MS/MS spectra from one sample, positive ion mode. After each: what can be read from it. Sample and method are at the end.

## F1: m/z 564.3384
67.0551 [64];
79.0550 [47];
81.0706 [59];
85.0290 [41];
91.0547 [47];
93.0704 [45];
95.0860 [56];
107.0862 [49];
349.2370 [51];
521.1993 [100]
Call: Ion C27H50NO11+, likely [M+NH4]+ of C27H46O11; structure open. Energy setting: 27.5.
Peak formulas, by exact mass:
107.0862 = C8H11+
95.0860 = C7H11+
93.0704 = C7H9+
91.0547 = C7H7+
85.0290 = C4H5O2+
81.0706 = C6H9+
79.0550 = C6H7+
67.0551 = C5H7+

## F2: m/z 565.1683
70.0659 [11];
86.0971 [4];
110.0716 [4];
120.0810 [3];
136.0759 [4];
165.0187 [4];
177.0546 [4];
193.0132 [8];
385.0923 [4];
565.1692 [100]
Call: Low-mass fragments fit 136.0759 C8H10NO+, 120.0810 C8H10N+, 110.0716 C5H8N3+, 86.0971 C5H12N+. Commonly read as 136.0759 (tyrosine immonium), 120.0810 (phenylalanine immonium), 110.0716 (histidine immonium), though other structures fit. Energy setting: 27.5.

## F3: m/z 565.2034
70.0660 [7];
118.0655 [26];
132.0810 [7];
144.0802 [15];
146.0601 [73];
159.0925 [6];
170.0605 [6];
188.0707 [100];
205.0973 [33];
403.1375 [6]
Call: Low-mass fragments fit 159.0925 C10H11N2+, 146.0601 C9H8NO+, 132.0810 C9H10N+, 118.0655 C8H8N+. Energy setting: 27.5.

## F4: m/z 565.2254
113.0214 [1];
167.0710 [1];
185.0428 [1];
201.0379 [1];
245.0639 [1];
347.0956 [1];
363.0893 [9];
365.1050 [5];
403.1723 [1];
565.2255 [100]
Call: Ion C26H38NaO12+, likely [M+Na]+ of C26H38O12; structure open. Energy setting: 27.5.

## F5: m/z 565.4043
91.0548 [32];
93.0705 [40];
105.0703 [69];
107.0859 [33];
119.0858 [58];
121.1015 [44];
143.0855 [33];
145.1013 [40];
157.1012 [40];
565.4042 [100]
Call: [M+H]+ of C40H52O2; a weak lead is CC(C#CC1=C(C)CC(O)CC1(C)C)=CC=CC(C)=CC=CC=C(C)C=CC=C(C)C#CC1C(C)=CC(O)CC1(C)C or something close to it. Class: Prenol lipids. Energy setting: 27.5.
Peak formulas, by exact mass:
565.4042 = C40H53O2+ precursor
157.1012 = C12H13+
145.1013 = C11H13+
143.0855 = C11H11+
121.1015 = C9H13+
119.0858 = C9H11+
107.0859 = C8H11+
105.0703 = C8H9+
93.0705 = C7H9+
91.0548 = C7H7+
Structure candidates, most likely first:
violaxanthin, CC(C=CC=C(C)C=CC12OC1(C)CC(O)CC2(C)C)=CC=CC=C(C)C=CC=C(C)C=CC12OC1(C)CC(O)CC2(C)C as [M+H-2H2O]+ 5%
CC(C#CC1=C(C)CC(O)CC1(C)C)=CC=CC(C)=CC=CC=C(C)C=CC=C(C)C#CC1C(C)=CC(O)CC1(C)C as [M+H]+ 5%
other 90%

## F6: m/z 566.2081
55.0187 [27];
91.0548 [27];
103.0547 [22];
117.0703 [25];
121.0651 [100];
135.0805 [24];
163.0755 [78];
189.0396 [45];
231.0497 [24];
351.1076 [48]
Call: Low-mass fragments fit 135.0805 C9H11O+, 121.0651 C8H9O+, 117.0703 C9H9+, 103.0547 C8H7+, 91.0548 C7H7+. Commonly read as 91.0548 (benzyl or tropylium), though other structures fit. Energy setting: 27.5.

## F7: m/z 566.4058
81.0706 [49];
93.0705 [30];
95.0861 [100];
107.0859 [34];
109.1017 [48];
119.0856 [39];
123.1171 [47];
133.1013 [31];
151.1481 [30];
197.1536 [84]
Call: Tentative composition C32H56NO7+. Energy setting: 27.5.
Peak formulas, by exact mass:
197.1536 = C12H21O2+
151.1481 = C11H19+
133.1013 = C10H13+
123.1171 = C9H15+
119.0856 = C9H11+
109.1017 = C8H13+
107.0859 = C8H11+
95.0861 = C7H11+
93.0705 = C7H9+
81.0706 = C6H9+

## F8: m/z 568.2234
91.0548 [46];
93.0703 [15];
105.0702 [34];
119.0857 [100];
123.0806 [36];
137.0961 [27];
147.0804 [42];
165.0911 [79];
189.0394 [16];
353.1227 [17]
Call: Tentative composition C23H38NO15+. Energy setting: 27.5.
Peak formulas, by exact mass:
189.0394 = C7H9O6+
165.0911 = C10H13O2+
147.0804 = C10H11O+
137.0961 = C9H13O+
123.0806 = C8H11O+
119.0857 = C9H11+
105.0702 = C8H9+
93.0703 = C7H9+
91.0548 = C7H7+

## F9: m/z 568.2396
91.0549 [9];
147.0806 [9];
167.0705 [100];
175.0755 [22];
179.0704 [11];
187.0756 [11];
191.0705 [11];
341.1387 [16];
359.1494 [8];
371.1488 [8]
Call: [M+NH4]+ of C27H34O12; a weak lead is COc1cc(C2Oc3c(OC)cc(C=CCO)cc3C2COC2OC(CO)C(O)C(O)C2O)cc(OC)c1O or something close to it. Class: 2-arylbenzofuran flavonoids. Energy setting: 27.5.
Peak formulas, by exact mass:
371.1488 = C21H23O6+
359.1494 = C20H23O6+
341.1387 = C20H21O5+
191.0705 = C11H11O3+
187.0756 = C12H11O2+
179.0704 = C10H11O3+
175.0755 = C11H11O2+
167.0705 = C9H11O3+
147.0806 = C10H11O+
91.0549 = C7H7+

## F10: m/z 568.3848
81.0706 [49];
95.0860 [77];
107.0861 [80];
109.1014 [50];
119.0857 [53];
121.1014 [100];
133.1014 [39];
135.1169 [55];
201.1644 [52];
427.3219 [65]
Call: Tentative composition C31H54NO8+. Energy setting: 27.5.
Peak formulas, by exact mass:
427.3219 = C28H43O3+
201.1644 = C15H21+
135.1169 = C10H15+
133.1014 = C10H13+
121.1014 = C9H13+
119.0857 = C9H11+
109.1014 = C8H13+
107.0861 = C8H11+
95.0860 = C7H11+
81.0706 = C6H9+

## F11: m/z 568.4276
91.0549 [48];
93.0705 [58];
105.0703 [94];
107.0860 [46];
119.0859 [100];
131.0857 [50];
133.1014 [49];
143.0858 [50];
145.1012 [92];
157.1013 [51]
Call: Low-mass fragments fit 157.1013 C12H13+, 145.1012 C11H13+, 143.0858 C11H11+, 133.1014 C10H13+, 131.0857 C10H11+, 119.0859 C9H11+, 107.0860 C8H11+, 105.0703 C8H9+, 93.0705 C7H9+, 91.0549 C7H7+. Commonly read as 91.0549 (benzyl or tropylium), though other structures fit. Energy setting: 27.5.

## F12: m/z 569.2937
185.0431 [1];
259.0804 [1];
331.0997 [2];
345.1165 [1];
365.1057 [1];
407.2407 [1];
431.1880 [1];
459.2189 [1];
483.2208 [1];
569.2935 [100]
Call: Tentative composition C27H46NaO11+. Energy setting: 27.5.
Peak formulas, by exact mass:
569.2935 = C27H46NaO11+ precursor
483.2208 = C22H36NaO10+ loss of C5H10O
407.2407 = C21H36NaO6+
365.1057 = C12H22NaO11+
345.1165 = C13H22NaO9+
331.0997 = C12H20NaO9+
259.0804 = C9H16NaO7+
185.0431 = C6H10NaO5+

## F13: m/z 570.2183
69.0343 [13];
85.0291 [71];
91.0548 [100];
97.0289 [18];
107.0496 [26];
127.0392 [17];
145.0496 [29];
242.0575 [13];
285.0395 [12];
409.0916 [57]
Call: [M+NH4]+ of C26H32O13; a weak lead is O=C(OCc1ccccc1)c1ccccc1OC1OC(COC2OC(CO)C(O)C(O)C2O)C(O)C(O)C1O or something close to it. Energy setting: 27.5.
Peak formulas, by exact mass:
285.0395 = C15H9O6+
242.0575 = C14H10O4+•
145.0496 = C6H9O4+
127.0392 = C6H7O3+
107.0496 = C7H7O+
97.0289 = C5H5O2+
91.0548 = C7H7+
85.0291 = C4H5O2+
69.0343 = C4H5O+
Structure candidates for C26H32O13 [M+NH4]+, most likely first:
O=C(OCc1ccccc1)c1ccccc1OC1OC(COC2OC(CO)C(O)C(O)C2O)C(O)C(O)C1O 18%
other 82%

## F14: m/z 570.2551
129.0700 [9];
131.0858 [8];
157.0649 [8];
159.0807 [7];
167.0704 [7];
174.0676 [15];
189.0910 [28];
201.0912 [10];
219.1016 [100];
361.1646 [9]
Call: [M+NH4]+ of C27H36O12; a weak lead is COc1cc2c(cc1O)C(c1cc(OC)c(O)c(OC)c1)C(CO)C(COC1OC(CO)C(O)C(O)C1O)C2 or something close to it. Class: Lignan glycosides. Energy setting: 27.5.
Peak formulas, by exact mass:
361.1646 = C20H25O6+
219.1016 = C13H15O3+
201.0912 = C13H13O2+
189.0910 = C12H13O2+
174.0676 = C11H10O2+•
167.0704 = C9H11O3+
159.0807 = C11H11O+
157.0649 = C11H9O+
131.0858 = C10H11+
129.0700 = C10H9+
Structure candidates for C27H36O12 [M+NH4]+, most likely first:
5'-Methoxyisolariciresinol 3alpha-O-beta-glucopyranoside, COc1cc2c(cc1O)C(c1cc(OC)c(O)c(OC)c1)C(COC1OC(CO)C(O)C(O)C1O)C(CO)C2 7%
COc1cc2c(cc1O)C(c1cc(OC)c(O)c(OC)c1)C(CO)C(COC1OC(CO)C(O)C(O)C1O)C2 6%
other 87%

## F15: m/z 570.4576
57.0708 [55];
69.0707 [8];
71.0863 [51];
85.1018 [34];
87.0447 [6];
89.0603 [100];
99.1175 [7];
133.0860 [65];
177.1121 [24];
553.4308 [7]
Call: [M+NH4]+ of C29H60O9; a weak lead is CCCCCCCCCCCCCOCCOCCOCCOCCOCCOCCOCCOCCO or something close to it. Class: Organooxygen compounds. Energy setting: 27.5.
Peak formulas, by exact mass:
553.4308 = C29H61O9+ loss of NH3
177.1121 = C8H17O4+
133.0860 = C6H13O3+
99.1175 = C7H15+
89.0603 = C4H9O2+
87.0447 = C4H7O2+
85.1018 = C6H13+
71.0863 = C5H11+
69.0707 = C5H9+
57.0708 = C4H9+
Structure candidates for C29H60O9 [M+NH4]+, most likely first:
CCCCCCCCCCCCCOCCOCCOCCOCCOCCOCCOCCOCCO 41%
CC(C)CCCCCCCCCCOCCOCCOCCOCCOCCOCCOCCOCCO 10%
other 49%

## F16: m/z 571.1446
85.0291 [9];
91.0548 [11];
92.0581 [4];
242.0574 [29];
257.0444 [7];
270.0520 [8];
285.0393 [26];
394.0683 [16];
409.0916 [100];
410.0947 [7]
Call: Ion C28H27O13+, likely [M+H]+ of C28H26O13; structure open. Energy setting: 27.5.
Peak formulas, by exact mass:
409.0916 = C22H17O8+
394.0683 = C21H14O8+•
285.0393 = C15H9O6+
257.0444 = C14H9O5+
242.0574 = C14H10O4+•
91.0548 = C7H7+
85.0291 = C4H5O2+
Structure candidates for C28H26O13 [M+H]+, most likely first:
COc1cc(Oc2ccc(-c3oc4cc(O)cc(O)c4c(=O)c3O)cc2)ccc1OC1OC(CO)C(O)C(O)C1O 16%
cudranian 2, O=c1c(O)c(-c2ccc(O)c(O)c2)oc2cc(OC3OC(CO)C(O)C(O)C3O)c(Cc3ccc(O)cc3)c(O)c12 10%
other 74%

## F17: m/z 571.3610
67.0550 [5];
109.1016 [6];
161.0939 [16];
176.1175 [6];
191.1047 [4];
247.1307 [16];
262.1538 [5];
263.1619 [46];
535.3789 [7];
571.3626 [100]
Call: Tentative composition C32H52NaO7+. Energy setting: 27.5.
Peak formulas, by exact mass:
571.3626 = C32H52NaO7+ precursor
263.1619 = C14H24NaO3+
247.1307 = C13H20NaO3+
191.1047 = C10H16NaO2+
161.0939 = C9H14NaO+
109.1016 = C8H13+
67.0550 = C5H7+

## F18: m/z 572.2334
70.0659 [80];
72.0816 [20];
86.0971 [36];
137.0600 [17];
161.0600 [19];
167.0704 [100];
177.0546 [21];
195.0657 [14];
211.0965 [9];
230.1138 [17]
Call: Low-mass fragments fit 137.0600 C8H9O2+, 86.0971 C5H12N+. Commonly read as 86.0971 (leucine or isoleucine immonium), though other structures fit. Energy setting: 27.5.

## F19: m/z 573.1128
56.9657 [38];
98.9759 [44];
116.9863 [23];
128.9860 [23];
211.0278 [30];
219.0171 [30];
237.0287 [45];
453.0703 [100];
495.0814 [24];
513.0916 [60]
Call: Neutral losses: C2H4O2 to 513.0916. Energy setting: 27.5.

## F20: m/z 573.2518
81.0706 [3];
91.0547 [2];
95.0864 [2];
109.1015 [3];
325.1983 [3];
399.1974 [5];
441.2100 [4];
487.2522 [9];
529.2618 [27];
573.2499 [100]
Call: Ion C25H42NaO13+, likely [M+Na]+ of C25H42O13; structure open. Energy setting: 27.5.
Peak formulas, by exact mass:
573.2499 = C25H42NaO13+ precursor
529.2618 = C24H42NaO11+ loss of CO2
487.2522 = C22H40NaO10+ loss of C3H2O3
441.2100 = C20H34NaO9+
325.1983 = C16H30NaO5+
109.1015 = C8H13+
95.0864 = C7H11+
91.0547 = C7H7+
81.0706 = C6H9+

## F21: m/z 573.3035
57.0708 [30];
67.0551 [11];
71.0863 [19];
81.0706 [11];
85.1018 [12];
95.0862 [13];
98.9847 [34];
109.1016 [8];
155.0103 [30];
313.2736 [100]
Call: Probably LPI 16:0, C25H49O12P, as [M+H]+. Energy setting: 27.5.
Peak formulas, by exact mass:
313.2736 = C19H37O3+
155.0103 = C3H8O5P+
109.1016 = C8H13+
98.9847 = H4O4P+
95.0862 = C7H11+
85.1018 = C6H13+
81.0706 = C6H9+
71.0863 = C5H11+
67.0551 = C5H7+
57.0708 = C4H9+

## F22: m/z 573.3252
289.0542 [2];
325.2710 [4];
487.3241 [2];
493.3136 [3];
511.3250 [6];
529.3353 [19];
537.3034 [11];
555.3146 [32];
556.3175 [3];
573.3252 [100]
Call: Neutral losses: H2O to 555.3146, CO2 to 529.3353. Candidate ion formulas, none certain: C27H50NaO11+ 0.84. If right, neutral C27H50O11, [M+Na]+. Under C27H50NaO11+: fragments: 555.3146 C27H48NaO10+, 529.3353 C26H50NaO9+, 511.3250 C26H48NaO8+, 493.3136 C26H46NaO7+, 487.3241 C24H48NaO8+, 289.0542 C9H14NaO9+. Energy setting: 27.5.

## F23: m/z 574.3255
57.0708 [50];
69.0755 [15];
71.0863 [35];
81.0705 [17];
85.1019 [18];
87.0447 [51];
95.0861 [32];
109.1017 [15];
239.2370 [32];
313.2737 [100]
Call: A weak lead: SQMG 16:0, C25H48O11S, [M+NH4]+. Energy setting: 27.5.
Peak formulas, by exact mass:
313.2737 = C19H37O3+
239.2370 = C16H31O+
109.1017 = C8H13+
95.0861 = C7H11+
87.0447 = C4H7O2+
85.1019 = C6H13+
81.0705 = C6H9+
71.0863 = C5H11+
57.0708 = C4H9+

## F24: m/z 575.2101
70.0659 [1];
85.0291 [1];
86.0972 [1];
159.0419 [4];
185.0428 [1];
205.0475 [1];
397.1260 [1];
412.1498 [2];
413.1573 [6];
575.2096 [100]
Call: Neutral losses: C6H10O5 to 413.1573. Low-mass fragments fit 85.0291 C4H5O2+. Energy setting: 27.5.

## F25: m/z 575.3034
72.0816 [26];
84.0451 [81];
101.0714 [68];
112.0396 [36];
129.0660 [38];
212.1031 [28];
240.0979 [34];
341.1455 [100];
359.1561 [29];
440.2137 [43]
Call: Tentative composition C24H43N6O10+. Energy setting: 27.5.
Peak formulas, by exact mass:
440.2137 = C19H30N5O7+
359.1561 = C14H23N4O7+
240.0979 = C10H14N3O4+
212.1031 = C9H14N3O3+
129.0660 = C5H9N2O2+
112.0396 = C5H6NO2+
101.0714 = C4H9N2O+
84.0451 = C4H6NO+
72.0816 = C4H10N+

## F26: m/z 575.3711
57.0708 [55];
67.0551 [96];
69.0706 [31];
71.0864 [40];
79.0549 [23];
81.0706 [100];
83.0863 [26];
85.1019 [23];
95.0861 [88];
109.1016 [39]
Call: Low-mass fragments fit 109.1016 C8H13+, 95.0861 C7H11+, 85.1019 C6H13+, 81.0706 C6H9+, 79.0549 C6H7+, 69.0706 C5H9+. Energy setting: 27.5.

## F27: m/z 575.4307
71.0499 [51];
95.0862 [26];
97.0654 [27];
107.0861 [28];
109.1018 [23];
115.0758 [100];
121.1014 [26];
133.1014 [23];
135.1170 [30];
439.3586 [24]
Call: Tentative composition C35H59O6+. Energy setting: 27.5.
Peak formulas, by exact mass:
439.3586 = C30H47O2+
135.1170 = C10H15+
133.1014 = C10H13+
121.1014 = C9H13+
115.0758 = C6H11O2+
109.1018 = C8H13+
107.0861 = C8H11+
97.0654 = C6H9O+
95.0862 = C7H11+
71.0499 = C4H7O+

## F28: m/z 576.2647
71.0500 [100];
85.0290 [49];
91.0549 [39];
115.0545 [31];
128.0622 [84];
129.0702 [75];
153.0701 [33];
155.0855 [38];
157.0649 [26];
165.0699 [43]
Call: [M+NH4]+ of C26H38O13; a weak lead is OCCCCC(C=CC#CC#CC=CCOC1OC(CO)C(O)C(O)C1O)OC1OC(CO)C(O)C(O)C1O or something close to it. Class: Fatty Acyls. Energy setting: 27.5.
Peak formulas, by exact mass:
165.0699 = C13H9+
157.0649 = C11H9O+
155.0855 = C12H11+
153.0701 = C12H9+
129.0702 = C10H9+
128.0622 = C10H8+•
115.0545 = C9H7+
91.0549 = C7H7+
85.0290 = C4H5O2+
71.0500 = C4H7O+

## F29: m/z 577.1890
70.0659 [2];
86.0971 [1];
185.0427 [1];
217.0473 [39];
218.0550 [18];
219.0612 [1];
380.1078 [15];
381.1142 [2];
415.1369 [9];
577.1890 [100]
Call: Ion C26H34NaO13+, likely [M+Na]+ of C26H34O13; structure open. Energy setting: 27.5.
Peak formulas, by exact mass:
577.1890 = C26H34NaO13+ precursor
415.1369 = C20H24NaO8+
380.1078 = C16H21NaO9+•
218.0550 = C10H11NaO4+•
217.0473 = C10H10NaO4+
Structure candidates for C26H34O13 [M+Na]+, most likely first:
COc1cc(C(O)C(CO)Oc2c(OC)cc(C=CCO)cc2OC2OC(CO)C(O)C(O)C2O)ccc1O 14%
other 86%

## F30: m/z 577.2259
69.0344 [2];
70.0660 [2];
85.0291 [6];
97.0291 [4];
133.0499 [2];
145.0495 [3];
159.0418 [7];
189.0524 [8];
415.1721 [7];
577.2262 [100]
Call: Low-mass fragments fit 133.0499 C5H9O4+, 97.0291 C5H5O2+, 85.0291 C4H5O2+. Energy setting: 27.5.

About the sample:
Species named by the depositors: Platycodon grandiflorus
Instrument: Q Exactive
Project: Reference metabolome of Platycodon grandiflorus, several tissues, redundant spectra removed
